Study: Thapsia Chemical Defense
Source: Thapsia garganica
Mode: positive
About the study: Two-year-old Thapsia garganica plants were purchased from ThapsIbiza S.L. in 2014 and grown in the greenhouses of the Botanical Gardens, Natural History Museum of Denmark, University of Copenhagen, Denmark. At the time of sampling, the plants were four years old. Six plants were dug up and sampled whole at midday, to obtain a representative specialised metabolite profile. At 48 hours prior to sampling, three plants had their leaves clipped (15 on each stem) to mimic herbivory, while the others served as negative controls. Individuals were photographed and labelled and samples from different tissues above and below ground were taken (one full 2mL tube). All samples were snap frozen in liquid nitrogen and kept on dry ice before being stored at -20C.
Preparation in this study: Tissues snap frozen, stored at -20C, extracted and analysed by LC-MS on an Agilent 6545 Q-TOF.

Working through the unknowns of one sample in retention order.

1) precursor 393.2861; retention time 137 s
57.069 | 100 "C4H9+ (*C(C)(C)C)" / 125.070 | 6 "C6H9N2O+" / 208.144 | 6 "C11H18N3O+" / 209.128 | 26 "C11H17N2O2+" / 218.128 | 14 "C12H16N3O+" /
275.175 | 19 "C16H23N2O2+ (*c1cc(NC(=O)C(C)(C)C)cc(NC(=O)C(C)(C)C)c1)" / 292.202 | 23 "C16H26N3O2+ (*Nc1cc(NC(=O)C(C)(C)C)cc(NC(=O)C(C)(C)C)c1)" / 293.186 | 10 "C16H25N2O3+" / 302.186 | 33 "C19H26O3+•" / 376.259 | 22 "C21H34N3O3+ loss of NH3"
ID: [M+NH4]+ of C21H33N3O3, probably CC(C)(C)C(=O)Nc1cc(NC(=O)C(C)(C)C)cc(NC(=O)C(C)(C)C)c1. (p = 0.71).
Structure candidates for C21H33N3O3 [M+NH4]+, most likely first: CC(C)(C)C(=O)Nc1cc(NC(=O)C(C)(C)C)cc(NC(=O)C(C)(C)C)c1 (0.71); CC(C)(C)C(=O)Nc1cccc(NC(=O)C(C)(C)C)c1NC(=O)C(C)(C)C (0.04); something else (0.25)

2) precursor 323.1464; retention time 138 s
41.038 | 16 "C3H5+" / 43.018 | 12 "C2H3O+" / 55.017 | 100 "C3H3O+" / 59.048 | 9 "C3H7O+" / 68.999 | 6 /
81.069 | 8 "C6H9+" / 113.059 | 8 "C6H9O2+" / 134.976 | 8 / 139.007 | 8 / 277.184 | 6
ID: Best ion formula, uncertain: C15H24NaO6+. A better scan would help confirm this. (p = 0.76).
Structure candidates for C15H24O6 [M+Na]+, most likely first: 2-[2-(2-prop-2-enoyloxypropoxy)propoxy]propyl prop-2-enoate, C=CC(=O)OCC(C)OCC(C)OCC(C)OC(=O)C=C (0.25); C=CC(=O)OC(C)COCC(C)OCC(C)OC(=O)C=C (0.04); C=CC(=O)OCCOCC(C)(C)COCCOC(=O)C=C (0.03); something else (0.68)

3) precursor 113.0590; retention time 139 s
55.017 | 100 "C3H3O+ loss of C3H6O" / 55.055 | 4 "C4H7+ loss of C2H2O2" / 55.070 | 2 / 58.959 | 3 / 59.929 | 16 /
68.949 | 6 / 102.953 | 38 / 103.003 | 2 / 103.911 | 2
ID: Ion formula C6H9O2+; adduct and structure open. A better scan would help confirm this. (p = 0.96)

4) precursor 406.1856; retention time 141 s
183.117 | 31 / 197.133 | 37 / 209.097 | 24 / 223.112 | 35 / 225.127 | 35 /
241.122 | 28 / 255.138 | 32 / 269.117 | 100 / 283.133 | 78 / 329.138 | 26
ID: Likely calcium adduct ion: CaC17H34O8+. (p = 0.86)

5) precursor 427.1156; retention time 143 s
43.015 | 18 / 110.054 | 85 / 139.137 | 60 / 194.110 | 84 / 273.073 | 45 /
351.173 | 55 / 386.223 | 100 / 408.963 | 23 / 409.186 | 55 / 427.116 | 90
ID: Best ion formula, uncertain: C21H24KO7+. Another ion of the same compound would help confirm this. Some main peaks are unassigned, so the spectrum may be mixed.

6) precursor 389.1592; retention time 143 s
197.131 | 23 "C15H17+" / 269.116 | 33 "C17H17O3+" / 283.132 | 31 "C18H19O3+" / 285.147 | 26 "C18H21O3+" / 297.114 | 36 /
315.120 | 28 "C18H19O5+ loss of C3H6O2" / 329.136 | 60 "C19H21O5+ loss of C2H4O2" / 357.131 | 100 "C20H21O6+ loss of CH4O" / 361.161 | 22 "C20H25O6+ loss of CO" / 389.160 | 69 "precursor"
ID: Best ion formula, uncertain: C21H25O7+. A better scan would help confirm this. (p = 0.81)

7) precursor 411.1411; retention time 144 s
155.010 | 5 / 279.118 | 5 "C13H20NaO5+" / 367.152 | 87 "C20H24NaO5+ loss of CO2" / 367.855 | 6 / 368.156 | 7 /
368.796 | 9 / 385.101 | 5 / 394.323 | 6 / 402.200 | 14 / 411.142 | 100 "precursor"
ID: Best ion formula, uncertain: C21H24NaO7+. (p = 0.84)

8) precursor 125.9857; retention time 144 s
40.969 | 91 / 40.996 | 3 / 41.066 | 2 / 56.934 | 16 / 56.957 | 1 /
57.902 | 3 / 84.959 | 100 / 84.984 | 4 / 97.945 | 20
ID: Likely inorganic or metal-containing ion. (p = 0.80)

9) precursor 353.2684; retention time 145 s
67.054 | 43 "C5H7+" / 81.069 | 95 "C6H9+" / 93.069 | 39 "C7H9+" / 95.085 | 72 "C7H11+" / 107.085 | 45 "C8H11+" /
109.101 | 62 "C8H13+" / 121.101 | 44 "C9H13+" / 131.084 | 39 "C10H11+" / 243.211 | 67 "C18H27+" / 261.220 | 100 "C18H29O+ loss of C3H8O3"
ID: Tentatively the lipid MG 18:3 (C21H36O4, [M+H]+). (p = 0.57)

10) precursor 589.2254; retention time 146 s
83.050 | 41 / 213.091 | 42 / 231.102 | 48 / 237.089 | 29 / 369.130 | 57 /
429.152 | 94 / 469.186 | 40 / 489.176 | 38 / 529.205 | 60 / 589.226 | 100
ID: Mass differences fit C2H4O2 to 529.205. Small ions: 83.050 C5H7O+.

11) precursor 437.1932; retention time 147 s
57.068 | 44 / 69.070 | 100 "C5H9+" / 83.084 | 67 / 98.984 | 80 / 155.013 | 33 /
170.107 | 25 / 189.173 | 13 / 191.170 | 57 / 331.091 | 15 / 381.250 | 20
ID: Best ion formula, uncertain: C24H30NaO6+. A better scan would help confirm this. (p = 0.72)

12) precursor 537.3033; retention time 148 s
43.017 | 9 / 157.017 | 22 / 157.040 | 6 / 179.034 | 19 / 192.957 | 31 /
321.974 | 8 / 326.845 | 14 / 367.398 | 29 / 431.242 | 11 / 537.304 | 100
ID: Best ion formula, uncertain: C27H46NaO9+. A better scan would help confirm this.

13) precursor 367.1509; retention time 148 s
71.085 | 8 "C5H11+" / 89.059 | 16 / 107.050 | 8 "C7H7O+" / 131.070 | 40 "C6H11O3+" / 159.062 | 5 "C5H12NaO4+" /
275.198 | 6 / 295.165 | 16 "C18H24NaO2+ loss of C2O3" / 323.159 | 14 "C19H24NaO3+ loss of CO2" / 349.133 | 12 / 367.151 | 100 "precursor"
ID: Best ion formula, uncertain: C20H24NaO5+. (p = 0.59)

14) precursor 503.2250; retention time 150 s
111.041 | 60 "C4H8NaO2+" / 157.101 | 11 "C12H13+" / 179.082 | 51 / 239.104 | 8 "C14H16NaO2+" / 249.089 | 67 /
267.098 | 18 "C15H16NaO3+" / 267.135 | 14 "C16H20NaO2+" / 327.156 | 100 / 355.151 | 14 "C19H24NaO5+" / 503.224 | 11 "precursor"
ID: Best ion formula, uncertain: C25H36NaO9+. Another ion of the same compound would help confirm this. (p = 0.66)

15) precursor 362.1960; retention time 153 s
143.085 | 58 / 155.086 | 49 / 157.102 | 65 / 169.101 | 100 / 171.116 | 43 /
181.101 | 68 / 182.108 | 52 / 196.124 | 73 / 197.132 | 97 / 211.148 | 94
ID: Likely calcium adduct ion: CaC16H34O6+. (p = 0.69)

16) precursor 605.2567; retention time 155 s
237.088 | 1 / 281.079 | 2 / 341.134 | 2 "C18H22NaO5+" / 369.130 | 4 "C19H22NaO6+" / 387.141 | 2 /
441.221 | 1 "C24H34NaO6+" / 485.213 | 17 / 524.224 | 1 / 545.233 | 11 "C27H38NaO10+ loss of C2H4O2" / 605.256 | 100 "precursor"
ID: Ion C29H42NaO12+, likely [M+Na]+ of C29H42O12; structure open. (p = 0.84)

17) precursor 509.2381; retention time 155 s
43.017 | 21 "C2H3O+" / 43.054 | 20 "C3H7+" / 55.054 | 100 "C4H7+" / 83.049 | 55 "C5H7O+" / 145.101 | 73 "C11H13+" /
159.081 | 16 "C11H11O+" / 173.096 | 61 "C12H13O+" / 187.110 | 18 "C13H15O+" / 199.111 | 17 "C14H15O+" / 215.107 | 19 "C14H15O2+"
ID: [M+H]+ of C26H36O10; best candidate, uncertain: Nortrilobolide, CC=C(C)C(=O)OC1CC2C(=C1C)C1OC(=O)C(C)(O)C1(O)C(OC(=O)CCC)CC2(C)OC(C)=O. (p = 0.60).
Structure candidates for C26H36O10 [M+H]+, most likely first: Nortrilobolide, CC=C(C)C(=O)OC1CC2C(=C1C)C1OC(=O)C(C)(O)C1(O)C(OC(=O)CCC)CC2(C)OC(C)=O (0.60); something else (0.40)

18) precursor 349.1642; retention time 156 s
43.017 | 69 "C2H3O+" / 129.069 | 33 "C10H9+" / 130.078 | 20 "C10H10+•" / 131.084 | 23 "C10H11+" / 145.100 | 44 "C11H13+" /
153.069 | 27 "C12H9+" / 154.077 | 23 "C12H10+•" / 155.086 | 100 "C12H11+" / 157.064 | 24 "C11H9O+" / 171.079 | 25 "C12H11O+"
ID: Ion formula C19H25O6+; adduct and structure open. A better scan would help confirm this. (p = 0.98)

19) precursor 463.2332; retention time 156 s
143.086 | 80 "C11H11+" / 161.096 | 75 "C11H13O+" / 189.092 | 100 "C12H13O2+" / 205.085 | 48 "C12H13O3+" / 215.106 | 48 "C14H15O2+" /
217.086 | 82 "C13H13O3+" / 259.096 | 84 "C15H15O4+" / 277.108 | 60 "C15H17O5+" / 347.146 | 58 "C19H23O6+" / 463.233 | 80 "precursor"
ID: Best ion formula, uncertain: C25H35O8+. A better scan would help confirm this. (p = 0.75)

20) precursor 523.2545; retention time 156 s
99.080 | 37 "C6H11O+" / 143.084 | 82 "C11H11+" / 161.095 | 39 "C11H13O+" / 189.090 | 100 "C12H13O2+" / 199.074 | 73 "C13H11O2+" /
203.107 | 32 "C13H15O2+" / 217.085 | 57 "C13H13O3+" / 231.102 | 74 "C14H15O3+" / 251.089 | 37 "C13H15O5+" / 277.107 | 68 "C15H17O5+"
ID: Ion C27H39O10+, likely [M+H]+ of C27H38O10; structure open. (p = 0.70)

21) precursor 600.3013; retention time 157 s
43.017 | 40 "C2H3O+" / 43.053 | 30 "C3H7+" / 71.085 | 21 "C5H11+" / 143.085 | 52 "C11H11+" / 161.095 | 25 "C11H13O+" /
189.090 | 100 "C12H13O2+" / 199.075 | 29 "C13H11O2+" / 203.107 | 18 "C13H15O2+" / 217.086 | 18 "C13H13O3+" / 231.101 | 31 "C14H15O3+"
ID: Ion C29H46NO12+, likely [M+NH4]+ of C29H42O12; structure open. A better scan would help confirm this. (p = 0.92)

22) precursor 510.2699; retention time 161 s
133.101 | 3 / 156.092 | 4 / 157.101 | 21 "C12H13+" / 171.116 | 11 "C13H15+" / 189.126 | 4 /
199.111 | 2 / 217.122 | 4 "C14H17O2+" / 227.106 | 12 "C15H15O2+" / 245.117 | 100 "C15H17O3+" / 246.121 | 5
ID: Ion C26H40NO9+, likely [M+NH4]+ of C26H36O9; structure open. (p = 0.83)

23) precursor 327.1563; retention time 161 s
60.080 | 10 / 81.069 | 7 "C6H9+" / 98.984 | 14 / 109.100 | 8 / 139.006 | 61 /
139.022 | 17 / 142.077 | 60 "C11H10+•" / 157.100 | 100 "C12H13+" / 199.028 | 10 / 201.094 | 9
ID: Best ion formula, uncertain: C18H24NaO4+. (p = 0.68).
Structure candidates for C18H24O4 [M+Na]+, most likely first: Estetrol, CC12CCC3c4ccc(O)cc4CCC3C1C(O)C(O)C2O (0.14); (1-acetyloxy-2-benzylhept-2-enyl) acetate, CCCCC=C(Cc1ccccc1)C(OC(C)=O)OC(C)=O (0.03); something else (0.83)

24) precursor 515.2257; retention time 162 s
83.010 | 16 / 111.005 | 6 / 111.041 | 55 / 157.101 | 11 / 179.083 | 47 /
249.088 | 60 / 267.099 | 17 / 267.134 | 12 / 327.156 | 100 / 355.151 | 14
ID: Small ions: 157.101 C12H13+. Candidate ion formulas, none certain: C26H36NaO9+ 0.33.

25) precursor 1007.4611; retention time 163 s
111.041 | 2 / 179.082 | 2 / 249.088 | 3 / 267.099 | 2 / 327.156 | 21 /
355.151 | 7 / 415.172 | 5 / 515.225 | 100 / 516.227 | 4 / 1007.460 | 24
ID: Best ion formula, uncertain: C52H72NaO18+. (p = 0.85)

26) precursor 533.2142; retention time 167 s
127.014 | 6 / 157.101 | 46 "C12H13+" / 265.062 | 39 / 283.073 | 10 / 283.108 | 25 "C16H20KO2+" /
297.117 | 9 "C11H21O9+" / 343.131 | 100 "C18H24KO4+" / 371.125 | 12 "C19H24KO5+" / 431.147 | 18 "C21H28KO7+" / 533.216 | 88 "precursor"
ID: Ion C26H38KO9+, likely [M+K]+ of C26H38O9; structure open. Another ion of the same compound would help confirm this. (p = 0.87)

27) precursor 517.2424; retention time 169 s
83.010 | 16 / 111.041 | 45 / 157.101 | 8 "C12H13+" / 179.083 | 45 / 249.089 | 56 "C17H13O2+" /
267.099 | 16 / 267.134 | 13 / 327.156 | 100 "C20H23O4+" / 355.152 | 15 "C21H23O5+" / 517.240 | 13 "precursor"
ID: Best ion formula, uncertain: C28H37O9+. A better scan would help confirm this. (p = 0.69)

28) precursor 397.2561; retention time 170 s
59.048 | 36 / 67.054 | 100 "C5H7+" / 67.077 | 12 / 78.919 | 9 / 79.054 | 19 "C6H7+" /
81.069 | 69 "C6H9+" / 114.963 | 15 / 123.009 | 31 / 137.134 | 26 / 250.879 | 12
ID: Best ion formula, uncertain: C22H37O6+. A better scan would help confirm this. (p = 0.82)

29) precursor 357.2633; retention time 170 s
57.069 | 65 "C4H9+" / 95.084 | 88 "C7H11+" / 97.101 | 75 "C7H13+" / 109.102 | 62 "C8H13+" / 121.101 | 59 "C9H13+" /
123.116 | 95 "C9H15+" / 135.117 | 90 "C10H15+" / 205.195 | 100 "C15H25+" / 223.205 | 72 "C15H27O+" / 357.263 | 75 "precursor"
ID: Ion C20H37O5+, likely [M+H]+ of C20H36O5; structure open. A better scan would help confirm this. (p = 0.83)

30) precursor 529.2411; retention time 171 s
83.010 | 13 "C2H4NaO2+" / 111.005 | 5 "C3H4NaO3+" / 123.041 | 100 "C5H8NaO2+" / 123.097 | 3 / 157.101 | 26 "C12H13+" /
179.083 | 15 / 249.089 | 55 / 267.099 | 7 / 339.156 | 9 / 367.152 | 9 "C20H24NaO5+"
ID: Best ion formula, uncertain: C27H38NaO9+. (p = 0.57).
Structure candidates for C27H38O9 [M+Na]+, most likely first: CC=C(C)C(=O)OC1C=C(C)C2C3OC(=O)C(C)(O)C3C(OC(=O)C(C)CC)CC(C)(OC(C)=O)C12 (0.21); something else (0.79)

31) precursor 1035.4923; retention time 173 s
123.042 | 24 "C5H8NaO2+" / 179.084 | 6 / 249.088 | 14 / 267.099 | 9 / 279.135 | 6 /
339.157 | 78 / 367.151 | 23 / 427.172 | 10 / 529.241 | 100 / 530.244 | 5
ID: Ion formula C54H76NaO18+; adduct and structure open. (p = 0.93)

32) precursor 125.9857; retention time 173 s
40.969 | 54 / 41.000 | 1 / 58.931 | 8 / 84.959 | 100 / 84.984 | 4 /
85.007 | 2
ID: Likely inorganic or metal-containing ion. A better scan would help confirm this. (p = 0.70)

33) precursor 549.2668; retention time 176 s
111.042 | 14 "C4H8NaO2+" / 125.020 | 100 "C4H6NaO3+" / 131.085 | 9 "C10H11+" / 133.100 | 13 "C10H13+" / 142.077 | 18 "C11H10+•" /
145.100 | 8 "C11H13+" / 157.100 | 47 "C12H13+" / 199.108 | 11 "C12H16NaO+" / 299.125 | 44 / 387.178 | 15 "C20H28NaO6+"
ID: Best ion formula, uncertain: C27H42NaO10+. A better scan would help confirm this. (p = 0.69)

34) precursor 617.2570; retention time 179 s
83.049 | 77 "C5H7O+" / 143.085 | 71 "C11H11+" / 171.079 | 83 "C12H11O+" / 189.089 | 100 / 205.085 | 40 "C12H13O3+" /
213.091 | 43 "C14H13O2+" / 215.106 | 47 "C14H15O2+" / 233.117 | 45 "C14H17O3+" / 241.084 | 42 / 281.115 | 66
ID: [M+Na]+ of C30H42O12; best candidate, uncertain: CC=C(C)C(=O)OC1C(C)=C2C(C1OC(=O)CCC)C(C)(OC(C)=O)CC(OC(=O)CCC)C1(O)C2OC(=O)C1(C)O. A better scan would help confirm this. (p = 0.66).
Structure candidates for C30H42O12 [M+Na]+, most likely first: CC=C(C)C(=O)OC1C(C)=C2C(C1OC(=O)CCC)C(C)(OC(C)=O)CC(OC(=O)CCC)C1(O)C2OC(=O)C1(C)O (0.66); something else (0.34)
